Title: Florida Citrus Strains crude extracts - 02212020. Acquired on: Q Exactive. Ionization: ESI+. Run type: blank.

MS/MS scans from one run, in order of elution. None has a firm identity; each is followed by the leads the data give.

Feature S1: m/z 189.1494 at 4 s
81.071 <23> = C6H9+
83.086 <27> = C6H11+
87.045 <31> = C4H7O2+
93.071 <38> = C7H9+ loss of C3H12O3
95.086 <33> = C7H11+ loss of C3H10O3
97.066 <46> = C6H9O+ loss of C4H12O2
107.086 <45> = C8H11+ loss of C2H10O3
111.118 <21> = C8H15+ loss of C2H6O3
135.117 <100> = C10H15+ loss of 3 H2O
153.128 <39> = C10H17O+ loss of 2 H2O
Annotation: Tentatively 3-Hydroxydecanoic acid, CCCCCCCC(O)CC(=O)O or a related isomer (C10H20O3, [M+H]+). Class: Hydroxy acids and derivatives. Confidence 0.54.

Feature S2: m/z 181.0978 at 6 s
93.071 <7> = C7H9+ loss of C2H4N2O2
107.086 <6> = C8H11+ loss of CH2N2O2
121.102 <7>
123.056 <11> = C6H7N2O+ loss of C3H6O
125.072 <15> = C6H9N2O+ loss of C3H4O
152.082 <9>
153.103 <13> = C8H13N2O+ loss of CO
153.139 <6>
163.149 <8>
181.098 <100> = precursor
Annotation: Best ion formula, uncertain: C9H13N2O2+. Confidence 0.80.

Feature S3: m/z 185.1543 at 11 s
79.055 <6> = C6H7+
81.071 <10> = C6H9+
83.086 <10> = C6H11+
87.045 <100> = C4H7O2+ loss of C7H14
93.071 <12> = C7H9+ loss of C4H12O2
97.066 <10> = C6H9O+ loss of C5H12O
107.086 <12> = C8H11+ loss of C3H10O2
135.118 <13> = C10H15+ loss of CH6O2
153.128 <12> = C10H17O+ loss of CH4O
185.154 <36> = precursor
Annotation: A weak lead: FA 10:1 methyl ester, C11H20O2, [M+H]+. Confidence 0.52.

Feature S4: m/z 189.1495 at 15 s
79.055 <19> = C6H7+
81.071 <27> = C6H9+
83.086 <26> = C6H11+
93.071 <45> = C7H9+ loss of C3H12O3
95.086 <35> = C7H11+ loss of C3H10O3
97.066 <47> = C6H9O+ loss of C4H12O2
107.086 <48> = C8H11+ loss of C2H10O3
111.118 <24> = C8H15+ loss of C2H6O3
135.117 <100> = C10H15+ loss of 3 H2O
153.128 <37> = C10H17O+ loss of 2 H2O
Annotation: Tentatively 3-Hydroxydecanoic acid, CCCCCCCC(O)CC(=O)O or a related isomer (C10H20O3, [M+H]+). Confidence 0.50.
Ranked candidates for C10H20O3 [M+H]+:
10-Hydroxydecanoic acid, O=C(O)CCCCCCCCCO: 0.06
3-Hydroxydecanoic acid, CCCCCCCC(O)CC(=O)O: 0.05
something else: 0.89

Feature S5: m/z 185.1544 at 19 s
79.055 <6> = C6H7+
81.071 <8> = C6H9+
83.086 <10> = C6H11+
87.045 <100> = C4H7O2+ loss of C7H14
93.071 <9> = C7H9+ loss of C4H12O2
97.066 <6> = C6H9O+ loss of C5H12O
107.086 <9> = C8H11+ loss of C3H10O2
135.118 <11> = C10H15+ loss of CH6O2
153.128 <7> = C10H17O+ loss of CH4O
185.154 <32> = precursor
Annotation: A weak lead: FA 10:1 methyl ester, C11H20O2, [M+H]+. Confidence 0.52.

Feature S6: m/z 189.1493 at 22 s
81.071 <18> = C6H9+
83.086 <24> = C6H11+
87.045 <18> = C4H7O2+
93.071 <41> = C7H9+ loss of C3H12O3
95.086 <30> = C7H11+ loss of C3H10O3
97.066 <40> = C6H9O+ loss of C4H12O2
107.086 <46> = C8H11+ loss of C2H10O3
111.118 <17> = C8H15+ loss of C2H6O3
135.117 <100> = C10H15+ loss of 3 H2O
153.128 <36> = C10H17O+ loss of 2 H2O
Annotation: Tentatively 3-Hydroxydecanoic acid, CCCCCCCC(O)CC(=O)O or a related isomer (C10H20O3, [M+H]+). Class: Hydroxy acids and derivatives. Confidence 0.54.

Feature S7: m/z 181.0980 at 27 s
79.055 <6> = C6H7+
83.086 <6> = C6H11+ loss of C3H2N2O2
93.071 <5> = C7H9+ loss of C2H4N2O2
123.056 <7> = C6H7N2O+ loss of C3H6O
125.072 <14> = C6H9N2O+ loss of C3H4O
152.082 <7>
153.103 <10> = C8H13N2O+ loss of CO
153.139 <8>
163.148 <6>
181.098 <100> = precursor
Annotation: Best ion formula, uncertain: C9H13N2O2+. Confidence 0.81.

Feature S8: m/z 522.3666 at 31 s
85.029 <11> = C4H5O2+
93.071 <7> = C7H9+
95.086 <7> = C7H11+
97.066 <10> = C6H9O+
107.086 <4> = C8H11+
129.055 <6> = C6H9O3+
135.117 <40> = C10H15+
153.128 <100> = C10H17O+
171.139 <89> = C10H19O2+
189.149 <9> = C10H21O3+
Annotation: Ion C26H52NO9+, likely [M+NH4]+ of C26H48O9; structure open. Class: Fatty Acyls. Confidence 1.00.
Ranked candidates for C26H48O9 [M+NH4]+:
Rha-C10-C10, CCCCCCCC(CC(=O)O)OC(=O)CC(CCCCCCC)OC1OC(C)C(O)C(O)C1O: 0.30
something else: 0.70

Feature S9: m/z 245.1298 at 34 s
86.098 <2>
98.061 <4>
120.081 <22> = C8H10N+
125.072 <7> = C6H9N2O+
153.103 <2>
154.074 <3>
181.098 <100> = C9H13N2O2+ loss of C5H4
217.134 <4>
227.086 <2>
245.130 <24> = precursor
Annotation: Likely cyclo(L-Phe-D-Pro), O=C1NC(Cc2ccccc2)C(=O)N2CCCC12 or a close isomer (C14H16N2O2, [M+H]+). Class: Carboxylic acids and derivatives. Confidence 0.76.
Ranked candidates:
cyclo(L-Phe-D-Pro), O=C1NC(Cc2ccccc2)C(=O)N2CCCC12 as [M+H]+: 0.44
Prolylyphenylalanine, O=C(O)C(Cc1ccccc1)NC(=O)C1CCCN1 as [M+H-H2O]+: 0.03
something else: 0.53

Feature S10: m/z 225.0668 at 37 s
179.061 <10> = C12H7N2+ loss of CH2O2
197.071 <2> = C12H9N2O+ loss of CO
207.056 <27> = C13H7N2O+ loss of H2O
225.067 <100> = precursor
Annotation: Likely phenazine-1-carboxylic acid, O=C(O)c1cccc2nc3ccccc3nc12 or a close isomer (C13H8N2O2, [M+H]+). Class: Diazanaphthalenes. Confidence 0.88.
Ranked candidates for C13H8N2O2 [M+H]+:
phenazine-1-carboxylic acid, O=C(O)c1cccc2nc3ccccc3nc12: 0.45
something else: 0.55

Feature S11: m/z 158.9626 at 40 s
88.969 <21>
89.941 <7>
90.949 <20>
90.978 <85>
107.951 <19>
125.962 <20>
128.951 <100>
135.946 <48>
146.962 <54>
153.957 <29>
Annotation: Reads as inorganic or metal-containing ion. Confidence 0.80.

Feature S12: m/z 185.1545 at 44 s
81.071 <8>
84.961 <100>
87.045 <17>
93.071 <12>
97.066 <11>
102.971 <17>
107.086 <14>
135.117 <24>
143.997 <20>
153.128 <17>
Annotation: The ion is C11H21O2+. Much of the strong signal is not assigned to this ion.

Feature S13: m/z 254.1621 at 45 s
84.961 <2>
90.977 <3>
98.061 <3>
125.072 <3>
167.118 <7> = C9H15N2O+ loss of C2H5N3O
194.130 <15> = C10H16N3O+ loss of CH4N2O
195.114 <100> = C10H15N2O2+ loss of CH5N3
230.958 <3>
237.136 <6> = C11H17N4O2+ loss of NH3
254.162 <95> = precursor
Annotation: Tentatively Verpacamide A, NC(N)=NCCCC1NC(=O)C2CCCN2C1=O or a related isomer (C11H19N5O2, [M+H]+). Class: Carboxylic acids and derivatives. Confidence 0.60.
Ranked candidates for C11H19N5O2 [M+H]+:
Verpacamide A, NC(N)=NCCCC1NC(=O)C2CCCN2C1=O: 0.60
something else: 0.40

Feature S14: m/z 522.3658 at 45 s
85.029 <18> = C4H5O2+
93.071 <5> = C7H9+
95.086 <7> = C7H11+
97.066 <9> = C6H9O+
107.086 <5> = C8H11+
129.055 <5> = C6H9O3+
135.117 <38> = C10H15+
153.128 <100> = C10H17O+
171.139 <82> = C10H19O2+
189.149 <11> = C10H21O3+
Annotation: Ion C26H52NO9+, likely [M+NH4]+ of C26H48O9; structure open. Class: Fatty Acyls. Confidence 1.00.
Ranked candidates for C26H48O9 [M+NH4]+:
Rha-C10-C10, CCCCCCCC(CC(=O)O)OC(=O)CC(CCCCCCC)OC1OC(C)C(O)C(O)C1O: 0.30
something else: 0.70

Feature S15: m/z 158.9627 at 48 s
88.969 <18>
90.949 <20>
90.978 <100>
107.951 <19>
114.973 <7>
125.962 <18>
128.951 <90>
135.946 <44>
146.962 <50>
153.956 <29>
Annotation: Reads as inorganic or metal-containing ion. Confidence 0.80.

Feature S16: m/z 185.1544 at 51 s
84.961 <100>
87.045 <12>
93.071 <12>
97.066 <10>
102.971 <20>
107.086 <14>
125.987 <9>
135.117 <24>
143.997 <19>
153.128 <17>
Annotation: The ion is C11H21O2+. Much of the strong signal is not assigned to this ion.

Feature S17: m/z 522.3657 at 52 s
81.071 <5> = C6H9+
85.029 <15> = C4H5O2+
95.086 <7> = C7H11+
97.066 <7> = C6H9O+
107.087 <6> = C8H11+
129.055 <7> = C6H9O3+
135.117 <42> = C10H15+
153.128 <100> = C10H17O+
171.139 <92> = C10H19O2+
189.149 <11> = C10H21O3+
Annotation: Ion C26H52NO9+, likely [M+NH4]+ of C26H48O9; structure open. Class: Fatty Acyls. Confidence 1.00.
Ranked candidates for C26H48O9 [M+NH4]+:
Rha-C10-C10, CCCCCCCC(CC(=O)O)OC(=O)CC(CCCCCCC)OC1OC(C)C(O)C(O)C1O: 0.30
something else: 0.70

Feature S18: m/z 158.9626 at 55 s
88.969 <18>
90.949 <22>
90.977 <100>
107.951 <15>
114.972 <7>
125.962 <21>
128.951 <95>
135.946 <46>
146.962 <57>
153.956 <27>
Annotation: Reads as inorganic or metal-containing ion. Confidence 0.80.

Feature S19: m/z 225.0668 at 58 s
179.061 <10> = C12H7N2+ loss of CH2O2
197.072 <1> = C12H9N2O+ loss of CO
207.056 <27> = C13H7N2O+ loss of H2O
225.067 <100> = precursor
Annotation: Likely phenazine-1-carboxylic acid, O=C(O)c1cccc2nc3ccccc3nc12 or a close isomer (C13H8N2O2, [M+H]+). Class: Diazanaphthalenes. Confidence 0.88.
Ranked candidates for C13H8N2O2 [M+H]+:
phenazine-1-carboxylic acid, O=C(O)c1cccc2nc3ccccc3nc12: 0.45
something else: 0.55

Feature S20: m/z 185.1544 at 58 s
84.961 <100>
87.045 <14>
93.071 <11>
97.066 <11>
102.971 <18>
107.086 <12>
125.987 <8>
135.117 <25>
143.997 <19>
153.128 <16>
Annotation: The ion is C11H21O2+. Much of the strong signal is not assigned to this ion.

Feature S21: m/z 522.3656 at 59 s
85.029 <13> = C4H5O2+
95.086 <7> = C7H11+
97.066 <6> = C6H9O+
107.086 <7> = C8H11+
111.118 <5> = C8H15+
129.055 <6> = C6H9O3+
135.117 <36> = C10H15+
153.128 <100> = C10H17O+
171.139 <83> = C10H19O2+
189.149 <10> = C10H21O3+
Annotation: Ion C26H52NO9+, likely [M+NH4]+ of C26H48O9; structure open. Class: Fatty Acyls. Confidence 1.00.
Ranked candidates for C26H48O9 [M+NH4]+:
Rha-C10-C10, CCCCCCCC(CC(=O)O)OC(=O)CC(CCCCCCC)OC1OC(C)C(O)C(O)C1O: 0.30
something else: 0.70

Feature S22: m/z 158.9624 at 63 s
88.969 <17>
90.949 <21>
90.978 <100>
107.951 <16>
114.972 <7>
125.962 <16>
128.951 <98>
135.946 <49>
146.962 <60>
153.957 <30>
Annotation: Reads as inorganic or metal-containing ion. Confidence 0.80.

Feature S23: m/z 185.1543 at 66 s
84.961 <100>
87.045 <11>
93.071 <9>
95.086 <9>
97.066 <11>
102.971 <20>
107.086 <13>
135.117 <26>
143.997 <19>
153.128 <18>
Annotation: The ion is C11H21O2+. Much of the strong signal is not assigned to this ion.

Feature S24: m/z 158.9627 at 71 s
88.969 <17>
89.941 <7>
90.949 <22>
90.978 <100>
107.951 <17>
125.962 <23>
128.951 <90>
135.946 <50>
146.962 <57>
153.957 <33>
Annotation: Reads as inorganic or metal-containing ion. Confidence 0.80.

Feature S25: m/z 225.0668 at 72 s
179.061 <10> = C12H7N2+ loss of CH2O2
197.072 <2> = C12H9N2O+ loss of CO
207.056 <25> = C13H7N2O+ loss of H2O
225.067 <100> = precursor
Annotation: Likely phenazine-1-carboxylic acid, O=C(O)c1cccc2nc3ccccc3nc12 or a close isomer (C13H8N2O2, [M+H]+). Class: Diazanaphthalenes. Confidence 0.88.
Ranked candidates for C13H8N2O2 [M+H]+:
phenazine-1-carboxylic acid, O=C(O)c1cccc2nc3ccccc3nc12: 0.45
something else: 0.55

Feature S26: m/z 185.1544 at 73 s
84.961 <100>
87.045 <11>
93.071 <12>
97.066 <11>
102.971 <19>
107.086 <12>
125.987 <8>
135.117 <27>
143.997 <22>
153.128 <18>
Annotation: The ion is C11H21O2+. Much of the strong signal is not assigned to this ion.

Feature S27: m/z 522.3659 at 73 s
81.071 <6> = C6H9+
85.029 <13> = C4H5O2+
93.071 <6> = C7H9+
95.086 <7> = C7H11+
97.066 <8> = C6H9O+
129.055 <6> = C6H9O3+
135.117 <39> = C10H15+
153.128 <100> = C10H17O+
171.139 <91> = C10H19O2+
189.149 <13> = C10H21O3+
Annotation: Ion C26H52NO9+, likely [M+NH4]+ of C26H48O9; structure open. Class: Fatty Acyls. Confidence 1.00.
Ranked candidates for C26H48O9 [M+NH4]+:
Rha-C10-C10, CCCCCCCC(CC(=O)O)OC(=O)CC(CCCCCCC)OC1OC(C)C(O)C(O)C1O: 0.30
something else: 0.70

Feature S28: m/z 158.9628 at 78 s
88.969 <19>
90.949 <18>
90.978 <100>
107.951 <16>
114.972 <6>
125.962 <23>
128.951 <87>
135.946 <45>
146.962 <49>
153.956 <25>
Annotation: Reads as inorganic or metal-containing ion. Confidence 0.80.

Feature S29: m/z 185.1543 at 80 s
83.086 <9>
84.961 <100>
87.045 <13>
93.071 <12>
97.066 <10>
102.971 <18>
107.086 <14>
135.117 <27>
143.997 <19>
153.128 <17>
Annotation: The ion is C11H21O2+. Much of the strong signal is not assigned to this ion.

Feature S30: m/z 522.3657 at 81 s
85.029 <16> = C4H5O2+
95.086 <6> = C7H11+
97.066 <7> = C6H9O+
107.086 <7> = C8H11+
109.102 <5> = C8H13+
129.055 <6> = C6H9O3+
135.117 <43> = C10H15+
153.128 <100> = C10H17O+
171.139 <79> = C10H19O2+
189.149 <11> = C10H21O3+
Annotation: Ion C26H52NO9+, likely [M+NH4]+ of C26H48O9; structure open. Class: Fatty Acyls. Confidence 1.00.
Ranked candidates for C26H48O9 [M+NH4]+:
Rha-C10-C10, CCCCCCCC(CC(=O)O)OC(=O)CC(CCCCCCC)OC1OC(C)C(O)C(O)C1O: 0.30
something else: 0.70

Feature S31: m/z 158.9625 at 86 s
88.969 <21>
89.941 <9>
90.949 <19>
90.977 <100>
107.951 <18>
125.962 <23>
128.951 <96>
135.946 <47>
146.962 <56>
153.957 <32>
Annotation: Reads as inorganic or metal-containing ion. Confidence 0.80.

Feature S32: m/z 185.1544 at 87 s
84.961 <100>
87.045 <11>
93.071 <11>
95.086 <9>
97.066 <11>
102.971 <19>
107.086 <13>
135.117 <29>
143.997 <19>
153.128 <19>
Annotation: The ion is C11H21O2+. Much of the strong signal is not assigned to this ion.

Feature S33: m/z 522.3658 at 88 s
81.071 <4>
85.029 <14> = C4H5O2+
95.086 <5> = C7H11+
97.066 <8> = C6H9O+
107.086 <7> = C8H11+
135.117 <41> = C10H15+
153.128 <100> = C10H17O+
171.139 <86> = C10H19O2+
189.149 <11> = C10H21O3+
341.271 <5> = C20H37O4+
Annotation: Ion C26H52NO9+, likely [M+NH4]+ of C26H48O9; structure open. Class: Fatty Acyls. Confidence 1.00.
Ranked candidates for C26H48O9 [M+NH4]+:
Rha-C10-C10, CCCCCCCC(CC(=O)O)OC(=O)CC(CCCCCCC)OC1OC(C)C(O)C(O)C1O: 0.30
something else: 0.70

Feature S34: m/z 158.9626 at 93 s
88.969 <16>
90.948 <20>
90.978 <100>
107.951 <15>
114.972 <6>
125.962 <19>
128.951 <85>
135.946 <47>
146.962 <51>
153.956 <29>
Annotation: Reads as inorganic or metal-containing ion. Confidence 0.80.
